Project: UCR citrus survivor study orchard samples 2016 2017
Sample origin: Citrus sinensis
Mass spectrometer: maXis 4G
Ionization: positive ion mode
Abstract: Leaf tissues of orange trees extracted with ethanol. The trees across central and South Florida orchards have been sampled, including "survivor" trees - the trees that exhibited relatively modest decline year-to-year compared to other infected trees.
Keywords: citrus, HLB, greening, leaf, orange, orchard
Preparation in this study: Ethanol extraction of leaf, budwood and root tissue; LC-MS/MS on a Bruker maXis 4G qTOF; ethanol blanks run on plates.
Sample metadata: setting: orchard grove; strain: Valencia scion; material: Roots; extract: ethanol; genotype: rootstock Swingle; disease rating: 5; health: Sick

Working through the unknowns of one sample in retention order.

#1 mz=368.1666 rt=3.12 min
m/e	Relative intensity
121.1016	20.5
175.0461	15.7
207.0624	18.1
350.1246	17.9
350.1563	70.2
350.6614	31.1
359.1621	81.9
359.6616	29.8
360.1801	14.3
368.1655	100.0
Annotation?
Losses from the precursor: H2O to 350.1563. Small ions: 121.1016 C9H13+. Formula: undetermined. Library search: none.

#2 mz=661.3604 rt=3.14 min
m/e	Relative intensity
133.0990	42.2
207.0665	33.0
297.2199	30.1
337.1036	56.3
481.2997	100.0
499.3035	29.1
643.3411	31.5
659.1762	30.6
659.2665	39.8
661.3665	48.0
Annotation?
Ion formula probably C36H53O11+. A better scan would help confirm this.

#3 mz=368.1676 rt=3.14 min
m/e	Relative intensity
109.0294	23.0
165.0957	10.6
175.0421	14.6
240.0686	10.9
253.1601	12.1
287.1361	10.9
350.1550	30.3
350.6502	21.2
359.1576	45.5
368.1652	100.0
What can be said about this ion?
Losses from the precursor: H2O to 350.1550. Formula: undetermined. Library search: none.

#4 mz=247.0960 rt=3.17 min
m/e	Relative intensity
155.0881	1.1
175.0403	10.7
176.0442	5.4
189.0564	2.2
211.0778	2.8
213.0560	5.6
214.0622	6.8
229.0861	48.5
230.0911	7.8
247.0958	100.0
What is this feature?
Likely formula C14H14O4 ([M+H]+, ion C14H15O4+). A better scan would help confirm this. Confidence 0.80.
Peak assignments: 213.0560 C13H9O3+ loss of CH6O; 229.0861 C14H13O3+ loss of H2O; 247.0958 C14H15O4+ precursor
Candidates for C14H14O4 [M+H]+, with the chance of each: Aegelinol, CC1(C)Oc2cc3oc(=O)ccc3cc2CC1O 0.10; Marmesin, CC(C)(O)C1Cc2cc3ccc(=O)oc3cc2O1 0.04; CC1(C)Oc2c(ccc3oc(=O)ccc23)CC1O 0.03; something else 0.83

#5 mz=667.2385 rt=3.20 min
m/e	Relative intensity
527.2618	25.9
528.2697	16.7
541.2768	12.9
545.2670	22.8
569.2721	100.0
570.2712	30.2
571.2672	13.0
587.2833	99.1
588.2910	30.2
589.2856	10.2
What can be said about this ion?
Ion formula probably C30H44NaO13S+. A better scan would help confirm this. Confidence 0.75.
Peak assignments: 541.2768 C29H42NaO8+; 545.2670 C28H42NaO9+; 569.2721 C30H42NaO9+ loss of H2O4S; 587.2833 C30H44NaO10+ loss of SO3

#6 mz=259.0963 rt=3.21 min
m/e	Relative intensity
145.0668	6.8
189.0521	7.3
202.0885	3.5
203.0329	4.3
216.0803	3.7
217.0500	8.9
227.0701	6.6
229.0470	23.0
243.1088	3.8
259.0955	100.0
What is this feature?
Composition C15H15O4+; not identified further.

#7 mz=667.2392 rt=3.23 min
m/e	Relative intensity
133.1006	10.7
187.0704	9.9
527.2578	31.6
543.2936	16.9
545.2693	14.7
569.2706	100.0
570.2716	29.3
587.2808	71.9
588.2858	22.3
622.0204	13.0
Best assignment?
Ion formula probably C30H44NaO13S+. Confidence 0.63.
Peak assignments: 133.1006 C10H13+; 527.2578 C28H40NaO8+; 543.2936 C29H44NaO8+; 545.2693 C28H42NaO9+; 569.2706 C30H42NaO9+ loss of H2O4S; 587.2808 C30H44NaO10+ loss of SO3

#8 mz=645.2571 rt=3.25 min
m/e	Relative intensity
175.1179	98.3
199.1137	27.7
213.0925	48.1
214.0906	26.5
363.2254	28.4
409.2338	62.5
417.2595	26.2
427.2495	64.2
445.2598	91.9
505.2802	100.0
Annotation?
Likely formula C30H44O13S ([M+H]+, ion C30H45O13S+). A better scan would help confirm this. Confidence 0.76.
Peak assignments: 199.1137 C11H19OS+; 409.2338 C26H33O4+

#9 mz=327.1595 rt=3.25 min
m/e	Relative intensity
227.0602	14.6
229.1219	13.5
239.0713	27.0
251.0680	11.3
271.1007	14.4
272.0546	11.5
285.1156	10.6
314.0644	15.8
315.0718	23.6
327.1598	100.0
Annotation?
Ion formula probably C20H23O4+.

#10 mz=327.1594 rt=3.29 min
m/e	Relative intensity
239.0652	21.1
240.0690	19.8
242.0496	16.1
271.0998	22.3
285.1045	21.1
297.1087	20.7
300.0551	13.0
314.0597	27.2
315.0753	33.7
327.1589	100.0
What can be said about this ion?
Ion formula probably C20H23O4+. A better scan would help confirm this. Much of the strong signal is not assigned to this ion.

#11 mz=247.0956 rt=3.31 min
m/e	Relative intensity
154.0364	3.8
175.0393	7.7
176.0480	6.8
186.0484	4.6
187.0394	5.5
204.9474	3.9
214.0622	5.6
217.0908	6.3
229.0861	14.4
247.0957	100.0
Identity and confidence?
Likely formula C14H14O4 ([M+H]+, ion C14H15O4+).

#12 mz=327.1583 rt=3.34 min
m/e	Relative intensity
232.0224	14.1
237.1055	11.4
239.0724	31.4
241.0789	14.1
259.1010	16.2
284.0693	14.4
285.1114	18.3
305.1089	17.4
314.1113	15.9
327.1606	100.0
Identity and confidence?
Ion formula probably C20H23O4+.

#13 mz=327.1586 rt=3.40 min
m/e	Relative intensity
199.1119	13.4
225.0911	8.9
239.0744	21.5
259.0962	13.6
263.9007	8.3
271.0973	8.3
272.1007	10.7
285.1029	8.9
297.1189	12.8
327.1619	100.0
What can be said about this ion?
Losses from the precursor: C4H8 to 271.0973, C5H8 to 259.0962. Formula: undetermined. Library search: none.

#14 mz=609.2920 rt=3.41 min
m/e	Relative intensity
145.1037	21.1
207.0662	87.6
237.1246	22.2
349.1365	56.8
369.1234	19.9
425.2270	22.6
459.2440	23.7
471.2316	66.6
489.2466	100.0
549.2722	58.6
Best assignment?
Ion formula probably C31H45O12+. A better scan would help confirm this. Confidence 0.78.
Peak assignments: 207.0662 C11H11O4+; 349.1365 C11H25O12+; 459.2440 C19H39O12+; 489.2466 C27H37O8+; 549.2722 C29H41O10+ loss of C2H4O2

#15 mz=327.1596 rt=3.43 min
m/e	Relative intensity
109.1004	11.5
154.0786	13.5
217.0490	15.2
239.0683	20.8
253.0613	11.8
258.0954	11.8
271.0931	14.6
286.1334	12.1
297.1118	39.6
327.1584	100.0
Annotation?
Ion formula probably C20H23O4+.

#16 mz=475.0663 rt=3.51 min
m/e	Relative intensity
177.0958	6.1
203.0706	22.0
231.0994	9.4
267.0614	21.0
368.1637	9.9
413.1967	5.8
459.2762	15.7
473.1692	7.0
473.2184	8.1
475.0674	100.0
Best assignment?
Formula: undetermined. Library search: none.

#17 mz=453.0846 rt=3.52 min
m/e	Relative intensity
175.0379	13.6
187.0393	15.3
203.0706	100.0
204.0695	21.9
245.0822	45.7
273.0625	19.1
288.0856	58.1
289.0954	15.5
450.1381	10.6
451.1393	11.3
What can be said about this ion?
Ranked ion formulas (unconfirmed): C12H25N2O12S2+ (82% of fragment height). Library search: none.

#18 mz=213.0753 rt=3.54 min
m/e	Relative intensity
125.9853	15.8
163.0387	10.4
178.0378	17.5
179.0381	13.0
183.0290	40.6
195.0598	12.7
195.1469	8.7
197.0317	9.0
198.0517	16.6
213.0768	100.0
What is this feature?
Ion formula probably C10H13O5+.

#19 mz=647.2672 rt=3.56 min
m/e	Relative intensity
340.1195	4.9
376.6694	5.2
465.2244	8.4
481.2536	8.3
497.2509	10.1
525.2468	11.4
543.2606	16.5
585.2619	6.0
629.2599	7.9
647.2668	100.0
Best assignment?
Ion formula probably C31H44NaO13+. Confidence 0.73.
Peak assignments: 543.2606 C30H39O9+; 585.2619 C30H42NaO10+ loss of CH2O3; 629.2599 C31H42NaO12+ loss of H2O; 647.2668 C31H44NaO13+ precursor

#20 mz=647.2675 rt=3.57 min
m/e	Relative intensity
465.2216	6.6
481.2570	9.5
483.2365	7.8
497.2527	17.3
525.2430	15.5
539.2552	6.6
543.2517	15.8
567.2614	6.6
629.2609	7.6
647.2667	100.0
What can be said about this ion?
Ion formula probably C31H44NaO13+. Confidence 0.73.
Peak assignments: 465.2216 C26H34NaO6+; 543.2517 C28H40NaO9+; 629.2609 C31H42NaO12+ loss of H2O; 647.2667 C31H44NaO13+ precursor

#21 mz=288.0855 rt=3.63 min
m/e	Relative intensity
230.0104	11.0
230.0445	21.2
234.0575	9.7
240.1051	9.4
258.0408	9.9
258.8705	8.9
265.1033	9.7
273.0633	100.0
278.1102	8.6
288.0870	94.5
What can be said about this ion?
Ion formula probably C15H14NO5+. Class: Quinolines and derivatives. Confidence 0.81.
Peak assignments: 230.0445 C12H8NO4+ loss of C3H6O; 258.0408 C13H8NO5+ loss of C2H6; 288.0870 C15H14NO5+ precursor
Candidates for C15H13NO5 [M+H]+, with the chance of each: Citrusinine II, COc1c(O)cc(O)c2c(=O)c3cccc(O)c3n(C)c12 0.15; something else 0.85

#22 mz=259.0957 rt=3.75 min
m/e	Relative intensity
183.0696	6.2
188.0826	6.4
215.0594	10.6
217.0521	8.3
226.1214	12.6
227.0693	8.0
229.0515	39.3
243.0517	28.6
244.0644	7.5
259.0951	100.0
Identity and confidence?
Ion formula probably C15H15O4+.

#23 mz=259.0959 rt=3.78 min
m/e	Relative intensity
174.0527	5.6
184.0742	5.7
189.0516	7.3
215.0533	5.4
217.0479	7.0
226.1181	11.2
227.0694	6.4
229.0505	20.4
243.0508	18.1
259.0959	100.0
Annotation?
Likely formula C15H14O4 ([M+H]+, ion C15H15O4+).

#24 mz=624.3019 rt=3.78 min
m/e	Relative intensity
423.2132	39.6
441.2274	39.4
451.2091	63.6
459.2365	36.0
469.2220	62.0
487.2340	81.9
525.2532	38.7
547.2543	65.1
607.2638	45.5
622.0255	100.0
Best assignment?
Composition C31H46NO12+; not identified further. Confidence 0.99.
Peak assignments: 441.2274 C26H33O6+; 459.2365 C26H35O7+; 487.2340 C27H35O8+; 547.2543 C29H39O10+ loss of C2H7NO2

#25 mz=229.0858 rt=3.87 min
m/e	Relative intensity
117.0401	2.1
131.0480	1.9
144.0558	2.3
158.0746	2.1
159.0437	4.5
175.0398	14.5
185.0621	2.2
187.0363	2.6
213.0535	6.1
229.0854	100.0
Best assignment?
Likely formula C14H12O3 ([M+H]+, ion C14H13O3+). Class: Coumarins and derivatives. Confidence 0.74.
Peak assignments: 131.0480 C9H7O+ loss of C5H6O2; 159.0437 C10H7O2+ loss of C4H6O; 175.0398 C10H7O3+ loss of C4H6; 213.0535 C13H9O3+ loss of CH4; 229.0854 C14H13O3+ precursor
Candidates, with the chance of each: Marmesin, CC(C)(O)C1Cc2cc3ccc(=O)oc3cc2O1 as [M+H-H2O]+ 0.09; 2-prop-1-en-2-yl-2,3-dihydrofuro[2,3-g]chromen-6-one, C=C(C)C1Cc2cc3oc(=O)ccc3cc2O1 as [M+H]+ 0.07; angenomalin, C=C(C)C1Cc2c(ccc3ccc(=O)oc23)O1 as [M+H]+ 0.03; something else 0.81

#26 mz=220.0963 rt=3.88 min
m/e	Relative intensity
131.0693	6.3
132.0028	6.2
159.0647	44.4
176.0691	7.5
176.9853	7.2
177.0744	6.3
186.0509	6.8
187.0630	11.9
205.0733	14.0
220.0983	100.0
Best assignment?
Composition C12H14NO3+; not identified further. A better scan would help confirm this.

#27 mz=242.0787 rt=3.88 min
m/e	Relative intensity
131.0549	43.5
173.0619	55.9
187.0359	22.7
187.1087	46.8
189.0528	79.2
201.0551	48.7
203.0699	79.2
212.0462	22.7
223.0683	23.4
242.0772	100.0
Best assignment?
Ion formula probably C12H13NNaO3+. A better scan would help confirm this.

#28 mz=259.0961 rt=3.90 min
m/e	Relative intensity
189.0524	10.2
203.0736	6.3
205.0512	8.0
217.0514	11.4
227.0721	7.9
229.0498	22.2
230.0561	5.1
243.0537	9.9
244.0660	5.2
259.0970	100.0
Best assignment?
Composition C15H15O4+; not identified further. A better scan would help confirm this.

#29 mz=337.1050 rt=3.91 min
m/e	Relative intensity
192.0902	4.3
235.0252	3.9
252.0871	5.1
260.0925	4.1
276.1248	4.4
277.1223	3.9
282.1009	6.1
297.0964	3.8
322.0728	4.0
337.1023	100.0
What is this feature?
Ion formula probably C18H18NaO5+. Another ion of the same compound would help confirm this.

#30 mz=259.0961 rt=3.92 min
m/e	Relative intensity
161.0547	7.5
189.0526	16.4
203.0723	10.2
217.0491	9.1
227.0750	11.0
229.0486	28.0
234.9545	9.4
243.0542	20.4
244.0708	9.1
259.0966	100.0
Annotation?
Composition C15H15O4+; not identified further.

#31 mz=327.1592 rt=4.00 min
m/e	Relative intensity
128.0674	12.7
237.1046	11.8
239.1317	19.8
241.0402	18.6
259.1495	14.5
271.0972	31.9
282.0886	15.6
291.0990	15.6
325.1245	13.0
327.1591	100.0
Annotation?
Ion formula probably C20H23O4+.

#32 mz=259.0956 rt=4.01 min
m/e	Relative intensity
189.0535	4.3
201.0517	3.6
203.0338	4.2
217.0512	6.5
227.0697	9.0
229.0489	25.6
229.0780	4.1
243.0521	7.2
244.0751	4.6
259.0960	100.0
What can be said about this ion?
Tentatively Xanthoxyletin, COc1c2c(cc3oc(=O)ccc13)OC(C)(C)C=C2 or a related isomer (C15H14O4, [M+H]+). Class: Coumarins and derivatives. Confidence 0.52.
Peak assignments: 189.0535 C11H9O3+ loss of C4H6O; 203.0338 C11H7O4+ loss of C4H8; 227.0697 C14H11O3+ loss of CH4O; 229.0489 C13H9O4+ loss of C2H6; 259.0960 C15H15O4+ precursor
Candidates for C15H14O4 [M+H]+, with the chance of each: Xanthoxyletin, COc1c2c(cc3oc(=O)ccc13)OC(C)(C)C=C2 0.24; 4-methoxy-8,8-dimethylpyrano[2,3-f]chromen-2-one, COc1cc(=O)oc2c3c(ccc12)OC(C)(C)C=C3 0.14; Alloxanthoxyletin, COc1cc2oc(=O)ccc2c2c1C=CC(C)(C)O2 0.08; 5-Methoxyseselin, COc1cc2c(c3oc(=O)ccc13)C=CC(C)(C)O2 0.04; something else 0.50

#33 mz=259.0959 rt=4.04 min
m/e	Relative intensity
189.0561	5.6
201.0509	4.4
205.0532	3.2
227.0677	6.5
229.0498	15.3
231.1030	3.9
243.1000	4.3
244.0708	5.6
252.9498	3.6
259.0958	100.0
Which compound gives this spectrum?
Likely formula C15H14O4 ([M+H]+, ion C15H15O4+).

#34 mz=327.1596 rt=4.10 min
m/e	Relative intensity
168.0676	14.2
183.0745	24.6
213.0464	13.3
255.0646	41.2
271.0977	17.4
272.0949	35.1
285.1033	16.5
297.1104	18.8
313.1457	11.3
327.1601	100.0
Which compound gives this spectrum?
Ion formula probably C20H23O4+.
